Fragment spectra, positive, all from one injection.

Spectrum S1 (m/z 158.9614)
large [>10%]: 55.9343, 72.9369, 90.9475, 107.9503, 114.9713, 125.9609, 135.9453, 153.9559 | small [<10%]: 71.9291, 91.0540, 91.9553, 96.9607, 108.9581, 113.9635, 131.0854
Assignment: Reads as inorganic or metal-containing ion. It comes off at 2.6 min.

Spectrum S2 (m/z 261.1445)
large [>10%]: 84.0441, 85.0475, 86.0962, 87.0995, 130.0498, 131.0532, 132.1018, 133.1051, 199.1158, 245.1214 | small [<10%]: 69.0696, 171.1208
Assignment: [M+H]+ of C11H20N2O5; probably gamma-Glutamylleucine, CC(C)CC(NC(=O)CCC(N)C(=O)O)C(=O)O or a near isomer. Likely class: Carboxylic acids and derivatives. It comes off at 2.4 min.
Possible structures for C11H20N2O5 [M+H]+ (probability): gamma-Glutamylleucine, CC(C)CC(NC(=O)CCC(N)C(=O)O)C(=O)O: 0.31; Glu-Leu, CC(C)CC(NC(=O)C(N)CCC(=O)O)C(=O)O: 0.04; gamma-Glu-Ile, CCC(C)C(NC(=O)CCC(N)C(=O)O)C(=O)O: 0.04; something else: 0.61
Peak formulas, by exact mass: 69.0696 = C5H9+; 84.0441 = C4H6NO+; 86.0962 = C5H12N+; 130.0498 = C5H8NO3+; 132.1018 = C6H14NO2+

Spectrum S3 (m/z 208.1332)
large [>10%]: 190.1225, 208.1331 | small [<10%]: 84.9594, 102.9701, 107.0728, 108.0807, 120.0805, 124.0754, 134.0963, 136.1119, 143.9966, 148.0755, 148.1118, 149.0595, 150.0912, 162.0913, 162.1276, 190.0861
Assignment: Best ion formula, uncertain: C12H18NO2+. It comes off at 2.5 min.
Peak formulas, by exact mass: 107.0728 = C7H9N+•; 108.0807 = C7H10N+; 120.0805 = C8H10N+; 124.0754 = C7H10NO+; 134.0963 = C9H12N+; 136.1119 = C9H14N+; 148.0755 = C9H10NO+; 148.1118 = C10H14N+; 149.0595 = C9H9O2+; 150.0912 = C9H12NO+; 162.0913 = C10H12NO+; 162.1276 = C11H16N+; 190.1225 = C12H16NO+; 208.1331 = precursor

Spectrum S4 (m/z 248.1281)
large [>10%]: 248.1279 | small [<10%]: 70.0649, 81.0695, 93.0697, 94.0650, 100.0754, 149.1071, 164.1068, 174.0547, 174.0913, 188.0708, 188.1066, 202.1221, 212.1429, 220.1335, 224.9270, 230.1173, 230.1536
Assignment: Best ion formula, uncertain: C14H18NO3+. It comes off at 2.4 min.
Peak formulas, by exact mass: 70.0649 = C4H8N+; 81.0695 = C6H9+; 93.0697 = C7H9+; 94.0650 = C6H8N+; 100.0754 = C5H10NO+; 164.1068 = C10H14NO+; 174.0547 = C10H8NO2+; 174.0913 = C11H12NO+; 188.0708 = C11H10NO2+; 188.1066 = C12H14NO+; 202.1221 = C13H16NO+; 220.1335 = C13H18NO2+; 230.1173 = C14H16NO2+; 248.1279 = precursor

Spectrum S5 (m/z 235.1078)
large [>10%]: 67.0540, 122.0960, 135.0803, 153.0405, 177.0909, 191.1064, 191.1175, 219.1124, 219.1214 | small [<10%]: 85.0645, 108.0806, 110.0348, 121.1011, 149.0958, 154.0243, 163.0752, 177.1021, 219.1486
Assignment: Composition C12H15N2O3+; not identified further. This scan alone may not settle the call. It comes off at 2.5 min.

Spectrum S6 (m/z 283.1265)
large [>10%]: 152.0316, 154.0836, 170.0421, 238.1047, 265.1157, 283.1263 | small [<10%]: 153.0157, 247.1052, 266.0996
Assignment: Tentatively gamma-Glutamylleucine, CC(C)CC(NC(=O)CCC(N)C(=O)O)C(=O)O or a related isomer (C11H20N2O5, [M+Na]+). Likely class: Carboxylic acids and derivatives. It comes off at 2.4 min.
Possible structures for C11H20N2O5 [M+Na]+ (probability): gamma-Glutamylleucine, CC(C)CC(NC(=O)CCC(N)C(=O)O)C(=O)O: 0.15; gamma-Glu-Ile, CCC(C)C(NC(=O)CCC(N)C(=O)O)C(=O)O: 0.05; something else: 0.80
Peak formulas, by exact mass: 152.0316 = C5H7NNaO3+; 153.0157 = C5H6NaO4+; 154.0836 = C6H13NNaO2+; 170.0421 = C5H9NNaO4+; 238.1047 = C10H17NNaO4+; 265.1157 = C11H18N2NaO4+; 266.0996 = C11H17NNaO5+; 283.1263 = precursor

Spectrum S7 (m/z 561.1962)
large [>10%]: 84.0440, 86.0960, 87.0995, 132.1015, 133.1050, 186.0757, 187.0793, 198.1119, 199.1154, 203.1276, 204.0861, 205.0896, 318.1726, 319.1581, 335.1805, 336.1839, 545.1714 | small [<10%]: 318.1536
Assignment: By mass alone: 132.1015 C6H14NO2+, 86.0960 C5H12N+, 84.0440 C4H6NO+. It comes off at 2.5 min.

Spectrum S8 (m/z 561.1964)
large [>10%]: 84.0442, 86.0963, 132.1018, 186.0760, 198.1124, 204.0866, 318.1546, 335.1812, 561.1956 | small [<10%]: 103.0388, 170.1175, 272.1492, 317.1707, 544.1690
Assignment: Best ion formula, uncertain: C20H37N2O14S+. It comes off at 2.4 min.
Peak formulas, by exact mass: 84.0442 = C4H6NO+; 86.0963 = C5H12N+; 103.0388 = C4H7O3+; 132.1018 = C6H14NO2+; 170.1175 = C9H16NO2+; 186.0760 = C8H12NO4+; 198.1124 = C10H16NO3+; 204.0866 = C8H14NO5+; 272.1492 = C13H22NO5+; 317.1707 = C14H25N2O6+; 318.1546 = C14H24NO7+; 335.1812 = C14H27N2O7+; 544.1690 = C20H34NO14S+; 561.1956 = precursor

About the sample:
Acquired on: Orbitrap Fusion Lumos
Study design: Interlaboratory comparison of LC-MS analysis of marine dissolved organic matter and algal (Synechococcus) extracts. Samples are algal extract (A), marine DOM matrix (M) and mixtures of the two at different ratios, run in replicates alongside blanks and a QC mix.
Material: algal extract
Method: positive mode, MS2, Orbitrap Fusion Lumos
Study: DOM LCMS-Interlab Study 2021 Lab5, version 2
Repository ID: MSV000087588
